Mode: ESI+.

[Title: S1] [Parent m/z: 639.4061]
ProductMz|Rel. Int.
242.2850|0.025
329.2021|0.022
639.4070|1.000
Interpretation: Ion formula C33H60NaO10+; adduct and structure open. Another ion of the same compound would help confirm this. Retention time: 7.1 min.

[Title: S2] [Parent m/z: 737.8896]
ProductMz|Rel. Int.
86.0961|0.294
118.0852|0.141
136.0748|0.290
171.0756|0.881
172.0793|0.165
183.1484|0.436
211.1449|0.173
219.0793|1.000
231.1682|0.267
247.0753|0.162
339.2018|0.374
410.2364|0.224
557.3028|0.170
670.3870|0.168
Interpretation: Fragments with one fitting formula: 171.0756 C7H11N2O3+, 86.0961 C5H12N+. No confident formula. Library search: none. Retention time: 5.6 min.

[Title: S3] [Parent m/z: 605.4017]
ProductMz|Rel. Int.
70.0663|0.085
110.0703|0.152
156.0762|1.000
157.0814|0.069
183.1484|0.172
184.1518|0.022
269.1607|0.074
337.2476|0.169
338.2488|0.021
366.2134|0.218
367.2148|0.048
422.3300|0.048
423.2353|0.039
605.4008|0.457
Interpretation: C31H53N6O6+; most likely C31H52N6O6 as [M+H]+. No structure assigned. Class: Polypeptides. Retention time: 5.9 min.
Annotated peaks: 605.4008 C31H53N6O6+ (precursor); 366.2134 C17H28N5O4+; 337.2476 C19H33N2O3+; 269.1607 C12H21N4O3+; 183.1484 C10H19N2O+; 156.0762 C6H10N3O2+; 110.0703 C5H8N3+

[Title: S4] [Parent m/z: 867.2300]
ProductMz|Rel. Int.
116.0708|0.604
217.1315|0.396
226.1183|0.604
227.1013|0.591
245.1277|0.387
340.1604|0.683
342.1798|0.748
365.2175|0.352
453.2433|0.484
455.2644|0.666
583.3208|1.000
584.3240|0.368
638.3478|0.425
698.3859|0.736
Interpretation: Fragments with one fitting formula: 116.0708 C5H10NO2+. No confident formula. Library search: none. Retention time: 5.3 min.

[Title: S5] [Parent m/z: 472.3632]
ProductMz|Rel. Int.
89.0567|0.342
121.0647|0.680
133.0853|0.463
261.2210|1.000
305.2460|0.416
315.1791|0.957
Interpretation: C26H50NO6+; most likely C26H46O6 as [M+NH4]+. No structure assigned. This scan alone may not settle the call. Retention time: 7.9 min.
Chance of each structure for C26H46O6 [M+NH4]+: CCCCCCCCCCc1ccc(OCCOCCOCCOCCOCCO)cc1 (in silico), p=12%; something else, p=88%
Annotated peaks: 315.1791 C16H27O6+ (C10H23N lost); 121.0647 C8H9O+

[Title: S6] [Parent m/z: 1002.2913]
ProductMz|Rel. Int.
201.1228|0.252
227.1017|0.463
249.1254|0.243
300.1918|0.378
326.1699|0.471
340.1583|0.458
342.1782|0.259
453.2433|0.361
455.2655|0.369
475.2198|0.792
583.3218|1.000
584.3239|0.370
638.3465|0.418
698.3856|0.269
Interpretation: No confident formula. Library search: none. Retention time: 5.5 min.

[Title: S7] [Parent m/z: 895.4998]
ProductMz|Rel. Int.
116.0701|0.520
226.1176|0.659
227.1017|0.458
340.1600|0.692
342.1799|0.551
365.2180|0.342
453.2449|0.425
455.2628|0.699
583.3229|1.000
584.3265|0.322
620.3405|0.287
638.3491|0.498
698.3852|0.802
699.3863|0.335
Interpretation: Fragments with one fitting formula: 116.0701 C5H10NO2+. No confident formula. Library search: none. Retention time: 5.4 min.

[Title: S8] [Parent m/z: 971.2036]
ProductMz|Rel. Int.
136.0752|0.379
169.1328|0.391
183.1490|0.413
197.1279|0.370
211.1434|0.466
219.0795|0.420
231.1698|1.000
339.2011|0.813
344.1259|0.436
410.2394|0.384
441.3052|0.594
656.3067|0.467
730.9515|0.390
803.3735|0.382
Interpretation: Fragments with one fitting formula: 136.0752 C8H10NO+. No confident formula. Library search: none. Retention time: 5.5 min.

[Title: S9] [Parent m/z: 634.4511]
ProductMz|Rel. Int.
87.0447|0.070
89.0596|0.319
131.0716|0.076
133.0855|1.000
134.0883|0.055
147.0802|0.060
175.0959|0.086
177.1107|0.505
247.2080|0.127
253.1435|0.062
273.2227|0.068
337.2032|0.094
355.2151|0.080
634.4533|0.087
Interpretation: [M+NH4]+ of C33H60O10; best candidate, uncertain: Nonoxynol-9, CCCCCCCCCc1ccc(OCCOCCOCCOCCOCCOCCOCCOCCOCCO)cc1. Retention time: 7.1 min.
Chance of each structure for C33H60O10 [M+NH4]+: Nonoxynol-9, CCCCCCCCCc1ccc(OCCOCCOCCOCCOCCOCCOCCOCCOCCO)cc1, p=53%; CCC(C)CCC(CC)c1ccc(OCCOCCOCCOCCOCCOCCOCCOCCOCCO)cc1, p=4%; something else, p=43%
Annotated peaks: 634.4533 C33H64NO10+ (precursor); 253.1435 C14H21O4+; 175.0959 C8H15O4+; 147.0802 C10H11O+; 133.0855 C6H13O3+; 89.0596 C4H9O2+; 87.0447 C4H7O2+

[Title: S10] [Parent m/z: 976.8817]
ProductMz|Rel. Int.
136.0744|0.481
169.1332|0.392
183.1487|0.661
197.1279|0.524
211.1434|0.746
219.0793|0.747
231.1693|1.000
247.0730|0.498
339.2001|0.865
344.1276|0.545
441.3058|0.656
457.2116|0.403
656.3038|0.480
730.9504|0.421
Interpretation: Fragments with one fitting formula: 169.1332 C9H17N2O+. No confident formula. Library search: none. Retention time: 5.6 min.

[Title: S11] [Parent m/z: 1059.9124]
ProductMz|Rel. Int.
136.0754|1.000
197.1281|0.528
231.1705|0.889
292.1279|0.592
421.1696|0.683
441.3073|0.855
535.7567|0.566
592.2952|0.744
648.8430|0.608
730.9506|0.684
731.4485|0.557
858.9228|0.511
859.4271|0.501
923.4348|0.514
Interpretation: Fragments with one fitting formula: 136.0754 C8H10NO+. No confident formula. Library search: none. Retention time: 5.5 min.

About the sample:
Source given for the study: food metagenome
Acquired on: maXis
Study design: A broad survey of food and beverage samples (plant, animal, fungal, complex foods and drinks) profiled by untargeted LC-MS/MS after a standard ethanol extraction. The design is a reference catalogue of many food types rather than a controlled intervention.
Extract: ethanol-water (19:1)
Material: Cheese_cow_semi_hard_or_soft
Setting: solid material, frozen
Method: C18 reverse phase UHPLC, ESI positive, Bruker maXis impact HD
Data set: GFOP - Food - Beverage - Data set 1
Keywords: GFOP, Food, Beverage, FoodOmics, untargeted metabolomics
